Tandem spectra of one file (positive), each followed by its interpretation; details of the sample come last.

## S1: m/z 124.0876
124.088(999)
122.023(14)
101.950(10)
Ion formula C6H10N3+; adduct and structure open. A better scan would help confirm this. Elutes at 12.4 min.

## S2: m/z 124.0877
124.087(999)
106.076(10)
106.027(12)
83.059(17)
Ion formula C6H10N3+; adduct and structure open. A better scan would help confirm this. Elutes at 12.4 min.

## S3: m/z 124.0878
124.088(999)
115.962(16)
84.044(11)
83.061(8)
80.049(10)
Ion formula C6H10N3+; adduct and structure open. A better scan would help confirm this. Elutes at 12.4 min.

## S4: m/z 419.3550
419.357(872) = precursor
417.184(74)
410.275(88)
371.982(41)
348.779(53)
319.292(100)
295.232(47)
293.083(53)
282.988(97)
248.869(38)
243.151(65)
239.124(47)
238.988(82)
216.920(38)
198.006(50)
171.137(59) = C10H19O2+
154.056(180)
153.056(999) = C8H9O3+
152.867(59)
141.056(94) = C7H9O3+
125.988(53)
110.102(35)
83.086(88) = C6H11+
Best ion formula, uncertain: C27H47O3+. A better scan would help confirm this. Confidence 0.84. Elutes at 12.5 min.

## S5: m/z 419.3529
419.353(999) = precursor
417.303(39)
403.328(41)
364.157(51)
329.154(37)
321.129(55)
314.182(53)
301.159(35)
235.128(29)
226.950(35)
219.991(33)
216.926(47)
213.041(69)
193.089(53)
183.039(37)
160.039(55)
154.060(69)
153.056(844) = C8H9O3+
123.044(63) = C7H7O2+
Best ion formula, uncertain: C27H47O3+. A better scan would help confirm this. Confidence 0.84. Elutes at 12.5 min.

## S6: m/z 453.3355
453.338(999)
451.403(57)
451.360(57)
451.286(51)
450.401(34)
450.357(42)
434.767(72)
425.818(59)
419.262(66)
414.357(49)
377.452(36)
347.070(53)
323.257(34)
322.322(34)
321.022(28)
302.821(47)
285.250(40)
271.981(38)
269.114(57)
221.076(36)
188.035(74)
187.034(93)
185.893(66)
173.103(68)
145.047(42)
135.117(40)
Best ion formula, uncertain: C30H45O3+. A better scan would help confirm this. Elutes at 12.6 min.

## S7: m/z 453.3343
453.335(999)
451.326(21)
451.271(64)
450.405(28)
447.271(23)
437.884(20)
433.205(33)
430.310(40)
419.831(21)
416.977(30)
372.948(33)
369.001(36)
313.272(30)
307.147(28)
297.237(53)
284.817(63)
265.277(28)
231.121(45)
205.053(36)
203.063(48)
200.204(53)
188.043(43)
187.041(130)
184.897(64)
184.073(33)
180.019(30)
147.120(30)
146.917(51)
Best ion formula, uncertain: C30H45O3+. A better scan would help confirm this. Elutes at 12.6 min.

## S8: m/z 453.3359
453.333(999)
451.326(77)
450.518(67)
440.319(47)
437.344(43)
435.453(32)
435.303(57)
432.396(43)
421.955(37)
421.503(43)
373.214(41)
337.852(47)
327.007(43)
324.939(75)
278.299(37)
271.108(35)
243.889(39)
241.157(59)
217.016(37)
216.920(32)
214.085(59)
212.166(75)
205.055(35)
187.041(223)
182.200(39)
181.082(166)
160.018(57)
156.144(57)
Best ion formula, uncertain: C30H45O3+. A better scan would help confirm this. Elutes at 12.6 min.

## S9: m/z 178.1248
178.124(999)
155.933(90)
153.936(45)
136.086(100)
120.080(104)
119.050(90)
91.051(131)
Ion formula C11H16NO+; adduct and structure open. A better scan would help confirm this. Elutes at 12.7 min.

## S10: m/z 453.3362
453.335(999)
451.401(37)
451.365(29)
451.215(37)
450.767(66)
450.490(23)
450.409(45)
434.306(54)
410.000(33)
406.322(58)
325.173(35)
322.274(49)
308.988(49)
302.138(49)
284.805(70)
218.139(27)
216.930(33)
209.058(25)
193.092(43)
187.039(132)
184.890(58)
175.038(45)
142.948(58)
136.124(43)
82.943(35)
Best ion formula, uncertain: C30H45O3+. A better scan would help confirm this. Elutes at 12.7 min.

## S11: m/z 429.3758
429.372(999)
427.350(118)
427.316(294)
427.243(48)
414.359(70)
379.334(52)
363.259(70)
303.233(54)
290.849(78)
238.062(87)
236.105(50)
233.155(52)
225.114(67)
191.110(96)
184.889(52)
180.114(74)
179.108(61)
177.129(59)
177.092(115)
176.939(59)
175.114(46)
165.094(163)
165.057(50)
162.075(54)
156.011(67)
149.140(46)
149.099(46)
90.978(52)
Ion formula C29H49O2+; adduct and structure open. A better scan would help confirm this. Elutes at 12.7 min.

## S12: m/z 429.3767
429.376(999) = precursor
427.358(74)
427.309(182)
413.336(30)
388.729(36)
340.768(29)
331.267(50)
318.255(33)
256.142(36)
224.051(40)
222.949(30)
219.153(32)
218.767(64)
205.121(57) = C13H17O2+
201.127(56) = C14H17O+
191.108(86) = C12H15O2+
187.153(29)
182.028(34)
177.096(100)
173.103(29)
169.099(33) = C13H13+
166.097(29)
165.092(445) = C10H13O2+
161.097(32) = C11H13O+
149.099(78)
145.099(29)
90.976(32)
81.070(43) = C6H9+
Ion formula C29H49O2+; adduct and structure open. A better scan would help confirm this. Confidence 0.94. Elutes at 12.7 min.

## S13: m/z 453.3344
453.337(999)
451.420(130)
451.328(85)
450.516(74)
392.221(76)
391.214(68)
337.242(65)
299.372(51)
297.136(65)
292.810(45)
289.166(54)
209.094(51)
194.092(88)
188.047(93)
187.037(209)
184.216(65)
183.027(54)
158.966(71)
Best ion formula, uncertain: C30H45O3+. A better scan would help confirm this. Elutes at 12.7 min.

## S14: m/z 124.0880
124.088(999) = precursor
118.846(13)
96.066(10)
83.062(32) = C4H7N2+
78.033(26) = C5H4N+
Best ion formula, uncertain: C6H10N3+. Confidence 0.54. Elutes at 12.7 min.

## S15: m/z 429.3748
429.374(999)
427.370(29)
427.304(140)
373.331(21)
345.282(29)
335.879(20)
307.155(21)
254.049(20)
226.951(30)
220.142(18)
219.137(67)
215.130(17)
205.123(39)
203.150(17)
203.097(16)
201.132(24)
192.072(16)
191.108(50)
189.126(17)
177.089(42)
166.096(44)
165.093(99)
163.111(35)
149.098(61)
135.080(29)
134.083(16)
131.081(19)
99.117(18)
Ion formula C29H49O2+; adduct and structure open. A better scan would help confirm this. Elutes at 12.7 min.

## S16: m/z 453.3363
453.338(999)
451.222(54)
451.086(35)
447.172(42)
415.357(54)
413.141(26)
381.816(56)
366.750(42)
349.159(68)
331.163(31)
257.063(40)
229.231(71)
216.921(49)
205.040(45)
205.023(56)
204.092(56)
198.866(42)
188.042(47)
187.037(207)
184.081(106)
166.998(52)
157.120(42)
Best ion formula, uncertain: C30H45O3+. A better scan would help confirm this. Elutes at 12.7 min.

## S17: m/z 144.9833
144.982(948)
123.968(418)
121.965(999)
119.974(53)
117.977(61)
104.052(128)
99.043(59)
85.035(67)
Best ion formula, uncertain: C5H2N2NaS+. A better scan would help confirm this. Much of the strong signal is not assigned to this ion. Elutes at 12.8 min.

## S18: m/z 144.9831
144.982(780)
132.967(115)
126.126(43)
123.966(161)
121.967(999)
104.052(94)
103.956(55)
Best ion formula, uncertain: C5H2N2NaS+. A better scan would help confirm this. Much of the strong signal is not assigned to this ion. Elutes at 12.8 min.

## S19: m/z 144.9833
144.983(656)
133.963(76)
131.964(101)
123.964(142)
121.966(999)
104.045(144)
Best ion formula, uncertain: C5H2N2NaS+. A better scan would help confirm this. Much of the strong signal is not assigned to this ion. Elutes at 12.8 min.

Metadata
Species: Mus musculus
Mass spectrometer: maXis
Study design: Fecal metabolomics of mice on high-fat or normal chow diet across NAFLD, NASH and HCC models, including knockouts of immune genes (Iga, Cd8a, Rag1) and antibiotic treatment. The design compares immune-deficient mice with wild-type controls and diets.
Extract: ethanol-water (9:1)
Strain: C57Bl/6
Method: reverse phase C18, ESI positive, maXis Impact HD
Treatment: normal chow diet
Material: feces
Health: obese, CD8KO
Time: 6 months
Genotype: Cd8a knockout
Antibiotics: none
Title: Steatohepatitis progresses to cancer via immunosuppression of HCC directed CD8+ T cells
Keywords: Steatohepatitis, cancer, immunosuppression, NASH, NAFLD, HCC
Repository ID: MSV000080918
